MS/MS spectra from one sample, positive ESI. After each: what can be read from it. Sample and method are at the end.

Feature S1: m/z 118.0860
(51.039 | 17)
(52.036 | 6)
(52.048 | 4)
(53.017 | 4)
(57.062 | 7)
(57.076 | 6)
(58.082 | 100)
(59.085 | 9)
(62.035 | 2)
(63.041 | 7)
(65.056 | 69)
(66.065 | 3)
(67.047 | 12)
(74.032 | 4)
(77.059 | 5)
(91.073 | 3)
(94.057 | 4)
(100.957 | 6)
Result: Composition C5H12NO2+; not identified further. Much of the strong signal is not assigned to this ion. tR 68 s.

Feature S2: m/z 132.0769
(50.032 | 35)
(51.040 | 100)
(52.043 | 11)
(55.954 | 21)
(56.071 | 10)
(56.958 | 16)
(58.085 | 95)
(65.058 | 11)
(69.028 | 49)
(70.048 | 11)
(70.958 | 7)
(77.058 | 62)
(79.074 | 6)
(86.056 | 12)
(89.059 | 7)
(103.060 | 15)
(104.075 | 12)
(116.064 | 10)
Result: Low-mass fragments fit 89.059 C4H9O2+, 77.058 C3H9O2+. No formula scored well. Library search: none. tR 72 s.

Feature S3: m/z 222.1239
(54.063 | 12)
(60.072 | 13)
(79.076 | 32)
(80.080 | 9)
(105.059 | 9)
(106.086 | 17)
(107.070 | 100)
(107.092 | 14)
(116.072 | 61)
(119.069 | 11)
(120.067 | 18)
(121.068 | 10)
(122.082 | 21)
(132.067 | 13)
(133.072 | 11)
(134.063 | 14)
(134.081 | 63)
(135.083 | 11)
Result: Mass differences fit C6H10O5 to 60.072. Low-mass fragments fit 106.086 C4H12NO2+. No formula scored well. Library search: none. tR 68 s.

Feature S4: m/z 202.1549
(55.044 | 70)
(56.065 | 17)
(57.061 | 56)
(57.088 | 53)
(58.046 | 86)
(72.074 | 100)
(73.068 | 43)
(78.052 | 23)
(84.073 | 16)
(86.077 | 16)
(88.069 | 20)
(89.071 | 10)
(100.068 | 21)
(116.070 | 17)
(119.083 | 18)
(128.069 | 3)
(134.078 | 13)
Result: Ion formula probably C9H20N3O2+. A better scan would help confirm this. Much of the strong signal is not assigned to this ion. tR 75 s.

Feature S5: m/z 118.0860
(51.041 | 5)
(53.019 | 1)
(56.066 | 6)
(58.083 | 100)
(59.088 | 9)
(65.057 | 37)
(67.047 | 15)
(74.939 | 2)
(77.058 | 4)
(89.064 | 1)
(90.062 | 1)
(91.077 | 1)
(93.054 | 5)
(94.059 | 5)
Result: Composition C5H12NO2+; not identified further. Much of the strong signal is not assigned to this ion. tR 71 s.

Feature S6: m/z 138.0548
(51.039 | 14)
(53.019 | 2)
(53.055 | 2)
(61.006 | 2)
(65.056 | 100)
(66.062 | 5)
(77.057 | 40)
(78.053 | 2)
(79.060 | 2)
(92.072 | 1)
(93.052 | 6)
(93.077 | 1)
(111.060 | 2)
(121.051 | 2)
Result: Ion formula probably C7H8NO2+. Much of the strong signal is not assigned to this ion. tR 78 s.

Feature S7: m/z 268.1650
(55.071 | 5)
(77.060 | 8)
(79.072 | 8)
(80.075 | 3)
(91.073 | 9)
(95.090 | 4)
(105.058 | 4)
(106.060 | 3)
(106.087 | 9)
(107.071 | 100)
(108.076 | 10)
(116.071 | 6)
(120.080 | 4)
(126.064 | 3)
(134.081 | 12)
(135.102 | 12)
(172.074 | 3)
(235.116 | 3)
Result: Ion formula probably C16H23NNaO+. Another ion of the same compound would help confirm this. Estimated probability 0.86. tR 67 s.

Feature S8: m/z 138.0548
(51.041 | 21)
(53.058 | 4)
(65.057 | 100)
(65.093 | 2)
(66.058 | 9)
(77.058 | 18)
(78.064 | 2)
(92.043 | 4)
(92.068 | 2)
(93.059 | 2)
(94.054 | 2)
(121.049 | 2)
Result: Ion formula probably C7H8NO2+. Much of the strong signal is not assigned to this ion. tR 77 s.

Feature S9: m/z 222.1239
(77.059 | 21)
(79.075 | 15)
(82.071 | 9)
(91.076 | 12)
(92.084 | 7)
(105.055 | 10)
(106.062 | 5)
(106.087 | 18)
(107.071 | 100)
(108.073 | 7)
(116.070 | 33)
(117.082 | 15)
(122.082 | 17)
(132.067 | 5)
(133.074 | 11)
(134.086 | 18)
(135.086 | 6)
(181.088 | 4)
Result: Low-mass fragments fit 116.070 C5H10NO2+, 106.087 C4H12NO2+, 91.076 C4H11O2+, 77.059 C3H9O2+. No formula scored well. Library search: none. tR 67 s.

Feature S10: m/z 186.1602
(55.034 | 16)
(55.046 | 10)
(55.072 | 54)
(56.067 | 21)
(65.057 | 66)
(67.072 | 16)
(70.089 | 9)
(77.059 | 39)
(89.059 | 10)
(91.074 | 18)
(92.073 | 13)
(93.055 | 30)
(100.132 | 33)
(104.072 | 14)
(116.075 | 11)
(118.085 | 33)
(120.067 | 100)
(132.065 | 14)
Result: No formula scored well. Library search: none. tR 76 s.

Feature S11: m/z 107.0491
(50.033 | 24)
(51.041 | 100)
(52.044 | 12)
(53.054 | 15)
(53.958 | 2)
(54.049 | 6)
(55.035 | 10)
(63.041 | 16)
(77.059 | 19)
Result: Ion formula probably C7H7O+. Much of the strong signal is not assigned to this ion. tR 66 s.

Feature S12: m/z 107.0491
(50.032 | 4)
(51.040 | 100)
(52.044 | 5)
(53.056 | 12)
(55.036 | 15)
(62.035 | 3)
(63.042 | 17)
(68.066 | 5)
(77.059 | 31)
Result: Ion formula probably C7H7O+. Much of the strong signal is not assigned to this ion. tR 67 s.

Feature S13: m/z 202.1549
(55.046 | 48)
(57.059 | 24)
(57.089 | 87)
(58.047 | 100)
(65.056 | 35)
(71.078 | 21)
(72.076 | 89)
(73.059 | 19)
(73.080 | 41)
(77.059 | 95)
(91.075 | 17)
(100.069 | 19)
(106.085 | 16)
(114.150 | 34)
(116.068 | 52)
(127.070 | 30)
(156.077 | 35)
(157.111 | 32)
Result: Ion formula probably C9H20N3O2+. A better scan would help confirm this. Much of the strong signal is not assigned to this ion. tR 75 s.

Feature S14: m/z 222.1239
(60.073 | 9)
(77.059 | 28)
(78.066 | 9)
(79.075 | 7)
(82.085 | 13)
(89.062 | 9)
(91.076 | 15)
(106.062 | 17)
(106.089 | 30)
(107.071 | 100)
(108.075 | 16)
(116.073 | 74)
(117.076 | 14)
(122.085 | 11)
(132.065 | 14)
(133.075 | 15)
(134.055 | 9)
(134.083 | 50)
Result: Low-mass fragments fit 91.076 C4H11O2+, 77.059 C3H9O2+. No formula scored well. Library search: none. tR 67 s.

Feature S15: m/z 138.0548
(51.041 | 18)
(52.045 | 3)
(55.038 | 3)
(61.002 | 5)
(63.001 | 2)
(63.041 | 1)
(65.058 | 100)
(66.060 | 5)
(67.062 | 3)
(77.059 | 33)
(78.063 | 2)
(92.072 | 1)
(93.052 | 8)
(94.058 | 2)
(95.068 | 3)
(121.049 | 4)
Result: Ion formula probably C7H8NO2+. Much of the strong signal is not assigned to this ion. tR 77 s.

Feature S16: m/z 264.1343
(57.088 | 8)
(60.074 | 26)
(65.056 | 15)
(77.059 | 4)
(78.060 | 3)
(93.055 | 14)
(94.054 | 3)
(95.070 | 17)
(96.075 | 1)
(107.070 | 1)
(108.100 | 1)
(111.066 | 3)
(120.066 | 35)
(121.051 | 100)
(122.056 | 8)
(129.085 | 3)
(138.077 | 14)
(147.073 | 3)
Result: Low-mass fragments fit 93.055 C3H9O3+. Formula candidates: C13H18N3O3+ (score 0.18, explains 49%). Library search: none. tR 77 s.

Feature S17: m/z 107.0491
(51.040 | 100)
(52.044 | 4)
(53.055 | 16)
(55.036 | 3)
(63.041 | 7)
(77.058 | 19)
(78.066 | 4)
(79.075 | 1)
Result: Ion formula probably C7H7O+. Much of the strong signal is not assigned to this ion. tR 67 s.

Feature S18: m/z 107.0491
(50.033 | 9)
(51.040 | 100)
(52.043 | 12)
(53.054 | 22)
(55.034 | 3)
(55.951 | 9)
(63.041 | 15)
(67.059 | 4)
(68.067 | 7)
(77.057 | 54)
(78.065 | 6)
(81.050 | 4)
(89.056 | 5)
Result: Ion formula probably C7H7O+. Much of the strong signal is not assigned to this ion. tR 65 s.

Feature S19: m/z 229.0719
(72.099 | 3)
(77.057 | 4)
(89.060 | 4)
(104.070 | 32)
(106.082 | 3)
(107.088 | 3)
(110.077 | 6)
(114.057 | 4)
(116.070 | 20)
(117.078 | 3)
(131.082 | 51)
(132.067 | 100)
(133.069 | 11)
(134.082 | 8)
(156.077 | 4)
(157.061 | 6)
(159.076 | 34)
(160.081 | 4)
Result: Low-mass fragments fit 116.070 C5H10NO2+. No formula scored well. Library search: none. tR 72 s.

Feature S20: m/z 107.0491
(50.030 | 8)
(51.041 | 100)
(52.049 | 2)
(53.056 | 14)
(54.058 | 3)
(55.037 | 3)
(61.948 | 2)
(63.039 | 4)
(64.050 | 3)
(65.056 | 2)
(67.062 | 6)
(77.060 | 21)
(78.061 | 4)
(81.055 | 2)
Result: Ion formula probably C7H7O+. Much of the strong signal is not assigned to this ion. tR 66 s.

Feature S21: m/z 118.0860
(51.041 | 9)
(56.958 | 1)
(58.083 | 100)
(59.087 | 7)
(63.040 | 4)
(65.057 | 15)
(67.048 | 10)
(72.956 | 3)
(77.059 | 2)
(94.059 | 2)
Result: Composition C5H12NO2+; not identified further. Much of the strong signal is not assigned to this ion. tR 68 s.

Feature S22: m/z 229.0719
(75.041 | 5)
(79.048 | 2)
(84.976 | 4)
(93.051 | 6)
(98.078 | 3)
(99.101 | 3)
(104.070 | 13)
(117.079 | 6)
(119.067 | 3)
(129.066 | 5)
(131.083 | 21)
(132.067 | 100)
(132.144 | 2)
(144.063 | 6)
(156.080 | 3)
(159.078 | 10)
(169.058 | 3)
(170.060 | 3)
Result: Formula candidates: C11H9N4O2+ (score 0.23, explains 48%). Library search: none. tR 73 s.

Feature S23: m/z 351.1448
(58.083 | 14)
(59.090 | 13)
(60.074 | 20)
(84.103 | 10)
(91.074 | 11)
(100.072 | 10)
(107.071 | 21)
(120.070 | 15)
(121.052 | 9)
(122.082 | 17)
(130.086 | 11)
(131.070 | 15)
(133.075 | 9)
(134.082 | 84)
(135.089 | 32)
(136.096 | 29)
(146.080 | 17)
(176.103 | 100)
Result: Low-mass fragments fit 146.080 C6H12NO3+, 136.096 C5H14NO3+, 91.074 C4H11O2+. Formula candidates: C17H24N2O4P+ (score 0.15, explains 73%). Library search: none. tR 71 s.

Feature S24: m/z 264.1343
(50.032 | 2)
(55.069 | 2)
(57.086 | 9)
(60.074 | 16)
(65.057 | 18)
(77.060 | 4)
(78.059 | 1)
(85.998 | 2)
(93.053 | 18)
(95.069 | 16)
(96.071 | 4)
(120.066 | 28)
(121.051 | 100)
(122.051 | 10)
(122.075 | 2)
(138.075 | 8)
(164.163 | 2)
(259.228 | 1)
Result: Formula candidates: C13H18N3O3+ (score 0.17, explains 43%). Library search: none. tR 78 s.

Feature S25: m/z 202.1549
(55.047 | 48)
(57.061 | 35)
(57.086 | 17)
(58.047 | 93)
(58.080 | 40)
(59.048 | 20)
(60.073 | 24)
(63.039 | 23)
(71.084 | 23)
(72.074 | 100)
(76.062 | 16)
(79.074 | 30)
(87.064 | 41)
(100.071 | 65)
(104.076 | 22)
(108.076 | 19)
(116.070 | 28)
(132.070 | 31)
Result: Ion formula probably C9H20N3O2+. A better scan would help confirm this. Much of the strong signal is not assigned to this ion. tR 74 s.

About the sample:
Species named by the depositors: Marine sponges, algae and tunicates
Study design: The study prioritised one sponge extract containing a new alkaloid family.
Run details: extract: n-BuOH partition of EtOH extract; material: marine sponge n-BuOH extract; method: UPLC-QTOF MS/MS, Agilent 6545
Data set: Marine Specimens Lab
